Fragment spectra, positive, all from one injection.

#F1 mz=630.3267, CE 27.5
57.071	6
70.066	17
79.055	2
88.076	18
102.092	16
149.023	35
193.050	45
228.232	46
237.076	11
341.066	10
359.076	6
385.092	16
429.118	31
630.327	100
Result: Ranked ion formulas (unconfirmed): C34H48NO10+ (score 0.87, explains 85%). Assuming C34H48NO10+: fragment formulas: 429.118 C22H21O9+, 385.092 C20H17O8+, 359.076 C18H15O8+, 341.066 C18H13O7+, 237.076 C12H13O5+, 228.232 C14H30NO+, 193.050 C10H9O4+, 149.023 C8H5O3+, 102.092 C5H12NO+, 88.076 C4H10NO+, 79.055 C6H7+, 70.066 C4H8N+, 57.071 C4H9+.

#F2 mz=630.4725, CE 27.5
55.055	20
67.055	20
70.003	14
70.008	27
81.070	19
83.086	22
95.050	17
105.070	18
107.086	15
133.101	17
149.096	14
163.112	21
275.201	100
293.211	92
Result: Tentative composition C38H64NO6+. Confidence 0.86.
Peak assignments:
  55.055: C4H7+
  67.055: C5H7+
  81.070: C6H9+
  83.086: C6H11+
  95.050: C6H7O+
  105.070: C8H9+
  107.086: C8H11+
  133.101: C10H13+
  149.096: C10H13O+
  163.112: C11H15O+
  275.201: C18H27O2+

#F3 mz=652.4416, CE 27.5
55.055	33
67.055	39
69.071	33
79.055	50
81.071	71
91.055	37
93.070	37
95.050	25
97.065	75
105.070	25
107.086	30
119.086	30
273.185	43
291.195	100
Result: Likely formula C36H58O9 ([M+NH4]+, ion C36H62NO9+). Confidence 0.81.
Peak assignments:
  55.055: C4H7+
  67.055: C5H7+
  69.071: C5H9+
  79.055: C6H7+
  81.071: C6H9+
  91.055: C7H7+
  93.070: C7H9+
  95.050: C6H7O+
  97.065: C6H9O+
  105.070: C8H9+
  107.086: C8H11+
  119.086: C9H11+
  273.185: C18H25O2+
  291.195: C18H27O3+

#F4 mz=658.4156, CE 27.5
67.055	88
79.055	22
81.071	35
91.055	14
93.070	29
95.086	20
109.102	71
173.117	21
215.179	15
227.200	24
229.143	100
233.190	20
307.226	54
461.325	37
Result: Likely formula C34H56O11 ([M+NH4]+, ion C34H60NO11+). Confidence 0.84.
Peak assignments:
  67.055: C5H7+
  79.055: C6H7+
  81.071: C6H9+
  91.055: C7H7+
  93.070: C7H9+
  95.086: C7H11+
  109.102: C8H13+
  173.117: C9H17O3+
  215.179: C16H23+
  227.200: C14H27O2+
  229.143: C12H21O4+
  233.190: C16H25O+
  307.226: C19H31O3+

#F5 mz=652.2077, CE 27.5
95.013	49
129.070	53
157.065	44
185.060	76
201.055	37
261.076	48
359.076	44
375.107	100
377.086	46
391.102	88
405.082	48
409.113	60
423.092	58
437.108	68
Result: By mass alone: 157.065 C11H9O+, 129.070 C10H9+, 95.013 C5H3O2+.

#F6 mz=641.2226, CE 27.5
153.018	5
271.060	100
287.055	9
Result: Tentative composition C33H37O13+. Confidence 0.63.
Peak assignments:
  153.018: C7H5O4+
  271.060: C15H11O5+
  287.055: C15H11O6+

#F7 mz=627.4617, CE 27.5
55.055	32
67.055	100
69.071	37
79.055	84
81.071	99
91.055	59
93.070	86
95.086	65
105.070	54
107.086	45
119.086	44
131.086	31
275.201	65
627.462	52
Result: Tentative composition C39H63O6+.
Peak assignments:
  55.055: C4H7+
  67.055: C5H7+
  69.071: C5H9+
  79.055: C6H7+
  81.071: C6H9+
  91.055: C7H7+
  93.070: C7H9+
  95.086: C7H11+
  105.070: C8H9+
  107.086: C8H11+
  119.086: C9H11+
  131.086: C10H11+
  275.201: C18H27O2+
  627.462: C39H63O6+ precursor

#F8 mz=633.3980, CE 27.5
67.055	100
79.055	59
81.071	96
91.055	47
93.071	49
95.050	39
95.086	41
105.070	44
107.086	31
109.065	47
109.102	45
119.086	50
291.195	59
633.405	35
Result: By mass alone: 119.086 C9H11+, 109.102 C8H13+, 109.065 C7H9O+, 107.086 C8H11+, 105.070 C8H9+, 95.086 C7H11+, 95.050 C6H7O+, 93.071 C7H9+, 91.055 C7H7+, 81.071 C6H9+, 79.055 C6H7+. Often a marker: 91.055 (benzyl or tropylium); isomers are possible.

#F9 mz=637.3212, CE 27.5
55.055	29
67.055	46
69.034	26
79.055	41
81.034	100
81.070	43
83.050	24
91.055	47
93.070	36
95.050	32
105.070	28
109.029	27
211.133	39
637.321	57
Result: Tentative composition C33H49O12+. Confidence 0.56.
Peak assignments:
  55.055: C4H7+
  67.055: C5H7+
  69.034: C4H5O+
  79.055: C6H7+
  81.034: C5H5O+
  81.070: C6H9+
  83.050: C5H7O+
  91.055: C7H7+
  93.070: C7H9+
  95.050: C6H7O+
  105.070: C8H9+
  109.029: C6H5O2+
  211.133: C12H19O3+
  637.321: C33H49O12+ precursor

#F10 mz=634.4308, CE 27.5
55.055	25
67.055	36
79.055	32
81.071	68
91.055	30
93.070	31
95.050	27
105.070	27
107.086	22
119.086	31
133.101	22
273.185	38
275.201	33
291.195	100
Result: Likely formula C36H56O8 ([M+NH4]+, ion C36H60NO8+). Confidence 0.86.
Peak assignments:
  55.055: C4H7+
  67.055: C5H7+
  79.055: C6H7+
  81.071: C6H9+
  91.055: C7H7+
  93.070: C7H9+
  95.050: C6H7O+
  105.070: C8H9+
  107.086: C8H11+
  119.086: C9H11+
  133.101: C10H13+
  273.185: C18H25O2+
  275.201: C18H27O2+
  291.195: C18H27O3+

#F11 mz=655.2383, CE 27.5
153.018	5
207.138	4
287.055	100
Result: Ranked ion formulas (unconfirmed): C34H39O13+ (score 0.81, explains 89%). Top candidate: [M+H]+ of C34H38O13. Assuming C34H39O13+: peaks explained: 287.055 C15H11O6+, 153.018 C7H5O4+.

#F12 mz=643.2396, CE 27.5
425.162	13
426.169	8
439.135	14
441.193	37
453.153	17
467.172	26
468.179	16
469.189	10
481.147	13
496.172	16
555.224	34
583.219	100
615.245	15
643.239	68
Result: Tentative composition C34H35N4O9+. Confidence 0.81.
Peak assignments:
  425.162: C25H21N4O3+
  439.135: C31H19O3+
  453.153: C23H23N3O7+•
  469.189: C27H25N4O4+
  496.172: C25H26N3O8+
  555.224: C31H31N4O6+ loss of C3H4O3
  583.219: C32H31N4O7+ loss of C2H4O2
  615.245: C33H35N4O8+ loss of CO
  643.239: C34H35N4O9+ precursor

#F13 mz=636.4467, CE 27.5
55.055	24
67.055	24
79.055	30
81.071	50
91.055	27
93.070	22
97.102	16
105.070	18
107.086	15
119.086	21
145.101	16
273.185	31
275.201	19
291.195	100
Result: Likely formula C36H58O8 ([M+NH4]+, ion C36H62NO8+). Confidence 0.77.
Peak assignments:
  55.055: C4H7+
  67.055: C5H7+
  79.055: C6H7+
  81.071: C6H9+
  91.055: C7H7+
  93.070: C7H9+
  97.102: C7H13+
  105.070: C8H9+
  107.086: C8H11+
  119.086: C9H11+
  145.101: C11H13+
  273.185: C18H25O2+
  275.201: C18H27O2+
  291.195: C18H27O3+

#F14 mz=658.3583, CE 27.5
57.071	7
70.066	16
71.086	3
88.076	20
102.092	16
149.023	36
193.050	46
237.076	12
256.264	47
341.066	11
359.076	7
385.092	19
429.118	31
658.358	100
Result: Ranked ion formulas (unconfirmed): C36H52NO10+ (score 0.85, explains 85%). Assuming C36H52NO10+: assigned ions: 429.118 C22H21O9+, 385.092 C20H17O8+, 359.076 C18H15O8+, 341.066 C18H13O7+, 256.264 C16H34NO+, 237.076 C12H13O5+, 193.050 C10H9O4+, 149.023 C8H5O3+, 102.092 C5H12NO+, 88.076 C4H10NO+, 71.086 C5H11+, 70.066 C4H8N+, 57.071 C4H9+.

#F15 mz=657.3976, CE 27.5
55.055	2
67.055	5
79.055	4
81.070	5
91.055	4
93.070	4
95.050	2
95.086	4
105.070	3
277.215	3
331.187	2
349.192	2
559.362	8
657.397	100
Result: Tentative composition C36H58NaO9+. Confidence 0.83.
Peak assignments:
  55.055: C4H7+
  67.055: C5H7+
  79.055: C6H7+
  81.070: C6H9+
  91.055: C7H7+
  93.070: C7H9+
  95.050: C6H7O+
  95.086: C7H11+
  105.070: C8H9+
  277.215: C16H30NaO2+
  559.362: C31H52NaO7+ loss of C5H6O2
  657.397: C36H58NaO9+ precursor

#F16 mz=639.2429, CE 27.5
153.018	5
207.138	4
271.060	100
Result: Ranked ion formulas (unconfirmed): C34H39O12+ (score 0.75, explains 93%). Top candidate: [M+H]+ of C34H38O12. Assuming C34H39O12+: fragment formulas: 271.060 C15H11O5+, 153.018 C7H5O4+.

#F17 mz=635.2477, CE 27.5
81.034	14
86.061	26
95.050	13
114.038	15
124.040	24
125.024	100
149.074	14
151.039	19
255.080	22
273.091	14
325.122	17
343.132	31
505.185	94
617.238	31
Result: Neutral losses: H2O to 617.238. By mass alone: 125.024 C6H5O3+, 124.040 C6H6NO2+, 95.050 C6H7O+, 86.061 C4H8NO+.

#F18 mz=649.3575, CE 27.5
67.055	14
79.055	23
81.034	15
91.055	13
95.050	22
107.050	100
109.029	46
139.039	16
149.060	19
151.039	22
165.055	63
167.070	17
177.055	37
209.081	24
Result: Tentative composition C35H53O11+. Confidence 0.50.
Peak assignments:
  67.055: C5H7+
  79.055: C6H7+
  81.034: C5H5O+
  91.055: C7H7+
  95.050: C6H7O+
  107.050: C7H7O+
  109.029: C6H5O2+
  139.039: C7H7O3+
  149.060: C9H9O2+
  151.039: C8H7O3+
  165.055: C9H9O3+
  167.070: C9H11O3+
  177.055: C10H9O3+
  209.081: C11H13O4+

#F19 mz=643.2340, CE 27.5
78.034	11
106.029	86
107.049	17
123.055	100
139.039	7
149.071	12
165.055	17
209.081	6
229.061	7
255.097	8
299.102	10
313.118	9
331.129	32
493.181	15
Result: By mass alone: 139.039 C7H7O3+, 123.055 C6H7N2O+, 107.049 C7H7O+, 78.034 C5H4N+.

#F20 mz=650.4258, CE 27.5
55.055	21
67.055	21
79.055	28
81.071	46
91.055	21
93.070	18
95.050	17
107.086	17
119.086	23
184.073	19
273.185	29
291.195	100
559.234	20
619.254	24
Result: Likely formula C36H56O9 ([M+NH4]+, ion C36H60NO9+). Confidence 0.85.
Peak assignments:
  55.055: C4H7+
  67.055: C5H7+
  79.055: C6H7+
  81.071: C6H9+
  91.055: C7H7+
  93.070: C7H9+
  95.050: C6H7O+
  107.086: C8H11+
  119.086: C9H11+
  184.073: C9H12O4+•
  273.185: C18H25O2+
  291.195: C18H27O3+

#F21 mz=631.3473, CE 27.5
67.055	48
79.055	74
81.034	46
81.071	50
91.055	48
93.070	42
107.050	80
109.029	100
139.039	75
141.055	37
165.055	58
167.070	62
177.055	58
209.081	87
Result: Tentative composition C35H51O10+. Confidence 0.81.
Peak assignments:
  67.055: C5H7+
  79.055: C6H7+
  81.034: C5H5O+
  81.071: C6H9+
  91.055: C7H7+
  93.070: C7H9+
  107.050: C7H7O+
  109.029: C6H5O2+
  139.039: C7H7O3+
  141.055: C7H9O3+
  165.055: C9H9O3+
  167.070: C9H11O3+
  177.055: C10H9O3+
  209.081: C11H13O4+

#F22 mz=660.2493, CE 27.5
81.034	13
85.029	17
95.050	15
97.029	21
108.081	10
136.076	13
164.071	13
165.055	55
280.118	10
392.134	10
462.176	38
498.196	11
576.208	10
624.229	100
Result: Tentative composition C29H42NO16+. Confidence 0.80.
Peak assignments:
  81.034: C5H5O+
  85.029: C4H5O2+
  95.050: C6H7O+
  97.029: C5H5O2+
  164.071: C9H10NO2+
  165.055: C9H9O3+
  280.118: C14H18NO5+
  392.134: C19H22NO8+
  462.176: C23H28NO9+
  498.196: C20H34O14+•
  576.208: C28H34NO12+ loss of CH8O4
  624.229: C29H38NO14+ loss of 2 H2O

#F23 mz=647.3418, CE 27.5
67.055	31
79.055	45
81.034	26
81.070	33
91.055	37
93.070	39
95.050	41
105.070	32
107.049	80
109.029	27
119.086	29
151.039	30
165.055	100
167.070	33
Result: Ranked ion formulas (unconfirmed): C35H51O11+ (score 0.69, explains 95%). Top candidate: [M+H]+ of C35H50O11. Assuming C35H51O11+: fragments: 167.070 C9H11O3+, 165.055 C9H9O3+, 151.039 C8H7O3+, 119.086 C9H11+, 109.029 C6H5O2+, 107.049 C7H7O+, 105.070 C8H9+, 95.050 C6H7O+, 93.070 C7H9+, 91.055 C7H7+, 81.070 C6H9+, 81.034 C5H5O+, 79.055 C6H7+, 67.055 C5H7+.

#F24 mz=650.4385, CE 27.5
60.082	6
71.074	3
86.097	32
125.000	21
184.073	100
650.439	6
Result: Probably PC 25:1;O, C33H65NO9P, as [M]+. Confidence 0.70.
Peak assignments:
  60.082: C3H10N+
  86.097: C5H12N+
  125.000: C2H6O4P+
  184.073: C5H15NO4P+
  650.439: C33H65NO9P+ precursor

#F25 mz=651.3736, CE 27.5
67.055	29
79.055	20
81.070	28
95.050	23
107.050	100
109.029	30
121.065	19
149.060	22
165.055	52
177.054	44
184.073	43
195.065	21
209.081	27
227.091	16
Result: By mass alone: 121.065 C8H9O+, 109.029 C6H5O2+, 107.050 C7H7O+, 95.050 C6H7O+, 81.070 C6H9+.

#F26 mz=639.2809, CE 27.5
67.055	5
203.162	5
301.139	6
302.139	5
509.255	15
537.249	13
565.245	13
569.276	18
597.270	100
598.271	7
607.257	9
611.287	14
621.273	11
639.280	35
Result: Composition C36H39N4O7+; not identified further.

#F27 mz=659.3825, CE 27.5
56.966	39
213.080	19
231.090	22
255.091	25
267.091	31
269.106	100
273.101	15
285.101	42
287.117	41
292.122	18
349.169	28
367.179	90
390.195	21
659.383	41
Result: No confident match or formula.

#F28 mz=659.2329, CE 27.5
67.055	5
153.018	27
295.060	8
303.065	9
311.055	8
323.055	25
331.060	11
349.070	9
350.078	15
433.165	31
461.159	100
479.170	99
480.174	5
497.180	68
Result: Likely formula C33H38O14 ([M+H]+, ion C33H39O14+). Confidence 0.84.
Peak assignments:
  67.055: C5H7+
  153.018: C7H5O4+
  295.060: C17H11O5+
  303.065: C19H11O4+
  311.055: C17H11O6+
  331.060: C20H11O5+
  349.070: C20H13O6+
  350.078: C20H14O6+•
  433.165: C26H25O6+
  461.159: C27H25O7+
  479.170: C27H27O8+
  497.180: C27H29O9+

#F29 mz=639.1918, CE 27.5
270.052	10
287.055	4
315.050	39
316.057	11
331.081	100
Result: [M+H]+ of C29H34O16; a weak lead is Tricin 7-rutinoside, COc1cc(-c2cc(=O)c3c(O)cc(OC4OC(COC5OC(C)C(O)C(O)C5O)C(O)C(O)C4O)cc3o2)cc(OC)c1O or something close to it. Likely class: Flavonoids. Confidence 0.52.
Possible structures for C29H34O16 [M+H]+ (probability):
  Tricin 7-rutinoside, COc1cc(-c2cc(=O)c3c(O)cc(OC4OC(COC5OC(C)C(O)C(O)C5O)C(O)C(O)C4O)cc3o2)cc(OC)c1O (34%)
  other (66%)
Peak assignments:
  270.052: C15H10O5+•
  287.055: C15H11O6+
  315.050: C16H11O7+
  331.081: C17H15O7+

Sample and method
Study organism: Lonicera japonica
Acquired on: Q Exactive
Data set: Reference metabolome of Lonicera japonica, several tissues, redundant spectra removed
